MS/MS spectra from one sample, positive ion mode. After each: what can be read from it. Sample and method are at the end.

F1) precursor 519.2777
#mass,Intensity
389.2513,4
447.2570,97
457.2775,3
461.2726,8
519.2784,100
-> Best ion formula, uncertain: C23H44NaO11+. RT 1020 s.
Assigned peaks: 389.2513 = C18H38NaO7+; 447.2570 = C20H40NaO9+ loss of C3H4O2; 461.2726 = C21H42NaO9+ loss of C2H2O2; 519.2784 = C23H44NaO11+ precursor

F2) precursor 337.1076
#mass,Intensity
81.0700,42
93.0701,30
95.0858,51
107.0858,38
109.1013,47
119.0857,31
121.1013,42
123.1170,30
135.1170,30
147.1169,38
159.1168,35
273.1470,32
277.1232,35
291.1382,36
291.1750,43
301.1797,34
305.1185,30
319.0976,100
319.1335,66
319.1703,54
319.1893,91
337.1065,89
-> Neutral losses: H2O to 319.0976. Low-mass fragments fit 135.1170 C10H15+, 123.1170 C9H15+, 121.1013 C9H13+, 119.0857 C9H11+, 109.1013 C8H13+, 107.0858 C8H11+, 95.0858 C7H11+, 93.0701 C7H9+, 81.0700 C6H9+. No confident formula. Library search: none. RT 1022 s.

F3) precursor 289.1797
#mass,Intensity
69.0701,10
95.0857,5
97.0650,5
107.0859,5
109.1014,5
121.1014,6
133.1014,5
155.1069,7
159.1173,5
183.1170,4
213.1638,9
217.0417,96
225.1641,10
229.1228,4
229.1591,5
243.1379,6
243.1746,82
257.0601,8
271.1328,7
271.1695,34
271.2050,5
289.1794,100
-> Ion C18H25O3+, likely [M+H]+ of C18H24O3; structure open. RT 1033 s.
Assigned peaks: 69.0701 = C5H9+; 95.0857 = C7H11+; 97.0650 = C6H9O+; 107.0859 = C8H11+; 109.1014 = C8H13+; 121.1014 = C9H13+; 133.1014 = C10H13+; 155.1069 = C9H15O2+; 159.1173 = C12H15+; 183.1170 = C14H15+; 213.1638 = C16H21+ loss of C2H4O3; 225.1641 = C17H21+ loss of CH2O2 + H2O; 229.1228 = C15H17O2+ loss of C3H8O; 229.1591 = C16H21O+ loss of C2H4O2; 243.1379 = C16H19O2+ loss of C2H6O; 243.1746 = C17H23O+ loss of CH2O2; 271.1695 = C18H23O2+ loss of H2O; 289.1794 = C18H25O3+ precursor

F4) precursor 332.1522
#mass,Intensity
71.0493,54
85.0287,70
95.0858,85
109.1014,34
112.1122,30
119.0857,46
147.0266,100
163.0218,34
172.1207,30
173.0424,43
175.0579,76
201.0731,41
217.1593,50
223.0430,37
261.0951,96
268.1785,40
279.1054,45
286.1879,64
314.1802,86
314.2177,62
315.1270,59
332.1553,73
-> Best ion formula, uncertain: C15H26NO5S+. A better scan would help confirm this. RT 1032 s.
Assigned peaks: 71.0493 = C4H7O+; 85.0287 = C4H5O2+; 95.0858 = C7H11+; 109.1014 = C8H13+; 112.1122 = C7H14N+; 119.0857 = C9H11+; 147.0266 = C9H7S+; 163.0218 = C9H7OS+; 173.0424 = C11H9S+; 175.0579 = C11H11S+; 201.0731 = C13H13S+; 261.0951 = C15H17O2S+ loss of H9NO3; 279.1054 = C15H19O3S+ loss of 2 H2O + NH3; 315.1270 = C15H23O5S+ loss of NH3; 332.1553 = C15H26NO5S+ precursor

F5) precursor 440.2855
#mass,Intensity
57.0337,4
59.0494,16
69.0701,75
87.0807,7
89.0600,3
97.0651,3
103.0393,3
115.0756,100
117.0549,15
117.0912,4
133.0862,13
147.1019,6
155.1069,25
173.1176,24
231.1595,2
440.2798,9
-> Best ion formula, uncertain: C20H42NO9+. RT 1031 s.
Assigned peaks: 59.0494 = C3H7O+; 69.0701 = C5H9+; 87.0807 = C5H11O+; 115.0756 = C6H11O2+; 117.0549 = C5H9O3+; 133.0862 = C6H13O3+; 147.1019 = C7H15O3+; 155.1069 = C9H15O2+; 173.1176 = C9H17O3+

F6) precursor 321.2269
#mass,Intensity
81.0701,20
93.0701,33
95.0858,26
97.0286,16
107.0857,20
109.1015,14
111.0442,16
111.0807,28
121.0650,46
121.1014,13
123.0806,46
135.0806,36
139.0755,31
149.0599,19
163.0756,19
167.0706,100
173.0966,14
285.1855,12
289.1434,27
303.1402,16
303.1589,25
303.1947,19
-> Best ion formula, uncertain: C16H33O6+. The call may need more than this one scan. RT 1029 s.
Assigned peaks: 81.0701 = C6H9+; 93.0701 = C7H9+; 95.0858 = C7H11+; 97.0286 = C5H5O2+; 107.0857 = C8H11+; 109.1015 = C8H13+; 111.0442 = C6H7O2+; 111.0807 = C7H11O+; 121.0650 = C8H9O+; 121.1014 = C9H13+; 123.0806 = C8H11O+; 135.0806 = C9H11O+; 139.0755 = C8H11O2+; 149.0599 = C9H9O2+; 163.0756 = C10H11O2+; 167.0706 = C9H11O3+; 173.0966 = C12H13O+

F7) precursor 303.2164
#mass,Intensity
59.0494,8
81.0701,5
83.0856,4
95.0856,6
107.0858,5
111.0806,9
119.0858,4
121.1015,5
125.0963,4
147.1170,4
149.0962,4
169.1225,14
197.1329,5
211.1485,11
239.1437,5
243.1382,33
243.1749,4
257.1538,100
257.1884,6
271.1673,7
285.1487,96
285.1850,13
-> Best ion formula, uncertain: C16H31O5+. The call may need more than this one scan. Much of the strong signal is not assigned to this ion. RT 1028 s.

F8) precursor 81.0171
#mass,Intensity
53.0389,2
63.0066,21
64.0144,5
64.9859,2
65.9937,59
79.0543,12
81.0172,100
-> Neutral losses: H2O to 63.0066. No confident formula. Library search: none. RT 1021 s.

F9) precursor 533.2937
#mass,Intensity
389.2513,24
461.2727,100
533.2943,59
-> Ion C24H46NaO11+, likely [M+Na]+ of C24H46O11; structure open. RT 1031 s.
Assigned peaks: 389.2513 = C18H38NaO7+; 461.2727 = C21H42NaO9+ loss of C3H4O2; 533.2943 = C24H46NaO11+ precursor

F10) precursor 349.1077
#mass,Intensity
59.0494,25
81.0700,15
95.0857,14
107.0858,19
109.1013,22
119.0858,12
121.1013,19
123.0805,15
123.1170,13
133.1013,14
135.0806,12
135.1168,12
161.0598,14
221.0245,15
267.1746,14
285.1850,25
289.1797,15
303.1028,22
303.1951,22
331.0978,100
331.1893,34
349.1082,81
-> Neutral losses: H2O to 331.0978, CH2O2 to 303.1028. Low-mass fragments fit 135.1168 C10H15+, 135.0806 C9H11O+, 133.1013 C10H13+, 123.1170 C9H15+, 123.0805 C8H11O+, 121.1013 C9H13+, 119.0858 C9H11+, 109.1013 C8H13+, 107.0858 C8H11+, 95.0857 C7H11+, 81.0700 C6H9+, 59.0494 C3H7O+. No confident formula. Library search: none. RT 1019 s.

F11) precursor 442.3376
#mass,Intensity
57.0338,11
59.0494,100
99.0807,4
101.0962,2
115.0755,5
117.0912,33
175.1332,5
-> Likely PPG (7), CC(O)COC(C)COC(C)COC(C)COC(C)COC(C)COC(C)CO (C21H44O8, [M+NH4]+). Class: Organooxygen compounds. RT 1020 s.
Chance of each structure for C21H44O8 [M+NH4]+: 86% PPG (7), CC(O)COC(C)COC(C)COC(C)COC(C)COC(C)COC(C)CO; 3% CC(O)COCC(C)OCC(C)OCC(C)OCC(C)OCC(C)OCC(C)O; 11% not listed
Assigned peaks: 57.0338 = C3H5O+; 59.0494 = C3H7O+; 99.0807 = C6H11O+; 115.0755 = C6H11O2+; 117.0912 = C6H13O2+; 175.1332 = C9H19O3+

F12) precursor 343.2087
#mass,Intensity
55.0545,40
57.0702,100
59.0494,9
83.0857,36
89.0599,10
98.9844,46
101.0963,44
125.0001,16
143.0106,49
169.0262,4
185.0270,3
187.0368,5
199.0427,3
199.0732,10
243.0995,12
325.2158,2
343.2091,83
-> Low-mass fragments fit 101.0963 C6H13O+, 89.0599 C4H9O2+, 83.0857 C6H11+, 59.0494 C3H7O+, 57.0702 C4H9+, 55.0545 C4H7+. No confident formula. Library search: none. RT 1034 s.

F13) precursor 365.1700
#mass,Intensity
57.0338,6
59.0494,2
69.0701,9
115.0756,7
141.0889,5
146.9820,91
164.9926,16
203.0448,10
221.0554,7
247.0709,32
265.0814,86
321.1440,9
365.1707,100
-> Likely bis(2-butoxyethyl) 2-hydroxyethyl phosphate, CCCCOCCOP(=O)(OCCO)OCCOCCCC (C14H31O7P, [M+Na]+). Class: Organic phosphoric acids and derivatives. RT 1034 s.
Chance of each structure for C14H31O7P [M+Na]+: 74% bis(2-butoxyethyl) 2-hydroxyethyl phosphate, CCCCOCCOP(=O)(OCCO)OCCOCCCC; 26% not listed
Assigned peaks: 57.0338 = C3H5O+; 69.0701 = C5H9+; 115.0756 = C6H11O2+; 141.0889 = C6H14NaO2+; 146.9820 = C2H5NaO4P+; 164.9926 = C2H7NaO5P+; 203.0448 = C6H13NaO4P+; 221.0554 = C6H15NaO5P+; 247.0709 = C8H17NaO5P+; 265.0814 = C8H19NaO6P+; 321.1440 = C12H27NaO6P+ loss of C2H4O; 365.1707 = C14H31NaO7P+ precursor

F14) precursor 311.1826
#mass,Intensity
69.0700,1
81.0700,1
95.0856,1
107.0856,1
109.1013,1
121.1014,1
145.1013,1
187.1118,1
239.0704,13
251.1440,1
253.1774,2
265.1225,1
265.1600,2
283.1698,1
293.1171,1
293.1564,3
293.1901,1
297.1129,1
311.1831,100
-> Best ion formula, uncertain: C15H28NaO5+. Another ion of the same compound would help confirm this. RT 1021 s.

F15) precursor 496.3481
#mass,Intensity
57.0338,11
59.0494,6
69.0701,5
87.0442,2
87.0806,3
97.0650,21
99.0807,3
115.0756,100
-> Best ion formula, uncertain: C24H50NO9+. RT 1025 s.
Chance of each structure for C24H46O9 [M+NH4]+: 34% CC(COCC1CO1)OCC(C)OCC(C)OCC(C)OCC(C)OCC(C)OCC1CO1; 66% not listed
Assigned peaks: 57.0338 = C3H5O+; 59.0494 = C3H7O+; 69.0701 = C5H9+; 97.0650 = C6H9O+; 115.0756 = C6H11O2+

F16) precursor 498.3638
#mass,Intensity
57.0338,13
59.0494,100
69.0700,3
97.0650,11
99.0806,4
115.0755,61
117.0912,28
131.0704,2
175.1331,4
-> Ion C24H52NO9+, likely [M+NH4]+ of C24H48O9; structure open. Class: Organooxygen compounds. RT 1036 s.
Assigned peaks: 57.0338 = C3H5O+; 59.0494 = C3H7O+; 97.0650 = C6H9O+; 99.0806 = C6H11O+; 115.0755 = C6H11O2+; 117.0912 = C6H13O2+; 175.1331 = C9H19O3+

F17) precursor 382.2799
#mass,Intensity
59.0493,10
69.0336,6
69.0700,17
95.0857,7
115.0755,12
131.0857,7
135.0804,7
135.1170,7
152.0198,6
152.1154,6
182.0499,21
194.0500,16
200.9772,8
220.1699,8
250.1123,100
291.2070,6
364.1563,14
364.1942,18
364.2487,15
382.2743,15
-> Best ion formula, uncertain: C18H40NO7+. Another ion of the same compound would help confirm this. Much of the strong signal is not assigned to this ion. RT 1030 s.

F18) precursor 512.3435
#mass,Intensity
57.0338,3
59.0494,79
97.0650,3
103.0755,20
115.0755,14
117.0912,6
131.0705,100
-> Best ion formula, uncertain: C24H50NO10+. RT 1035 s.
Assigned peaks: 59.0494 = C3H7O+; 103.0755 = C5H11O2+; 115.0755 = C6H11O2+; 117.0912 = C6H13O2+; 131.0705 = C6H11O3+

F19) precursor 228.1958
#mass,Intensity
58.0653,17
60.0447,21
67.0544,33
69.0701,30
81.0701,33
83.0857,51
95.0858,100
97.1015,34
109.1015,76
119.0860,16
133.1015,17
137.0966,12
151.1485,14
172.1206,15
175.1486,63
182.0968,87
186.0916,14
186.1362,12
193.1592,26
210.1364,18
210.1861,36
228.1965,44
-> [M+H]+ of C13H25NO2; a weak lead is 13-aminotridec-8-enoic acid, NCCCCC=CCCCCCCC(=O)O or something close to it. RT 1027 s.
Chance of each structure for C13H25NO2 [M+H]+: 53% 13-aminotridec-8-enoic acid, NCCCCC=CCCCCCCC(=O)O; 7% 1-(heptan-2-ylamino)cyclopentane-1-carboxylic acid, CCCCCC(C)NC1(C(=O)O)CCCC1; 40% not listed
Assigned peaks: 58.0653 = C3H8N+; 60.0447 = C2H6NO+; 67.0544 = C5H7+; 69.0701 = C5H9+; 81.0701 = C6H9+; 83.0857 = C6H11+; 95.0858 = C7H11+; 97.1015 = C7H13+; 109.1015 = C8H13+; 119.0860 = C9H11+; 133.1015 = C10H13+ loss of C3H13NO2; 151.1485 = C11H19+ loss of C2H7NO2; 175.1486 = C13H19+ loss of 2 H2O + NH3; 193.1592 = C13H21O+ loss of H2O + NH3; 210.1861 = C13H24NO+ loss of H2O; 228.1965 = C13H26NO2+ precursor

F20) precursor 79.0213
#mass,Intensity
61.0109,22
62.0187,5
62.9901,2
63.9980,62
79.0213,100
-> Best structure, with high confidence: Dimethyl sulfoxide, C[S+](C)[O-] (C2H6OS, [M+H]+). RT 1027 s.
Chance of each structure for C2H6OS [M+H]+: 90% Dimethyl sulfoxide, C[S+](C)[O-]; 10% not listed
Assigned peaks: 61.0109 = C2H5S+ loss of H2O; 79.0213 = C2H7OS+ precursor

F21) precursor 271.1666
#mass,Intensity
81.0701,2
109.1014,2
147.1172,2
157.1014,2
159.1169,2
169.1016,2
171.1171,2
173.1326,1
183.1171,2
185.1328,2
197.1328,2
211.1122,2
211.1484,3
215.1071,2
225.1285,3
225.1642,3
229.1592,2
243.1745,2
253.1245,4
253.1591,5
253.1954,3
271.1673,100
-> Ion C16H24NaO2+, likely [M+Na]+ of C16H24O2; structure open. Another ion of the same compound would help confirm this. RT 1025 s.
Assigned peaks: 81.0701 = C6H9+; 109.1014 = C8H13+; 147.1172 = C11H15+; 157.1014 = C12H13+; 159.1169 = C12H15+; 169.1016 = C13H13+; 171.1171 = C13H15+; 173.1326 = C13H17+ loss of C3H7NaO2; 183.1171 = C14H15+ loss of C2H9NaO2; 185.1328 = C14H17+ loss of C2H7NaO2; 197.1328 = C15H17+ loss of CH7NaO2; 211.1484 = C16H19+ loss of H5NaO2; 229.1592 = C16H21O+ loss of H3NaO; 271.1673 = C16H24NaO2+ precursor

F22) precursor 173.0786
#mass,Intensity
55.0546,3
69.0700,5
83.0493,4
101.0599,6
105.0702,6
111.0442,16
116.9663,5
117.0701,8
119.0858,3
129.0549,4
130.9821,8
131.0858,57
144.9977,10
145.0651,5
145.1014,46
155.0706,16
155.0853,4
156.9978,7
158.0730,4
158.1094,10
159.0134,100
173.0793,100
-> Best ion formula, uncertain: C6H14NaO4+. Another ion of the same compound would help confirm this. RT 1028 s.

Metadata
MS platform: Q Exactive HF
Sample: extract: solid-phase extraction (HLB disk), acetonitrile/water 10:90; material: river surface water; setting: river, Luxembourg monitoring; method: LC-HRMS Q Exactive HF, positive mode
Project: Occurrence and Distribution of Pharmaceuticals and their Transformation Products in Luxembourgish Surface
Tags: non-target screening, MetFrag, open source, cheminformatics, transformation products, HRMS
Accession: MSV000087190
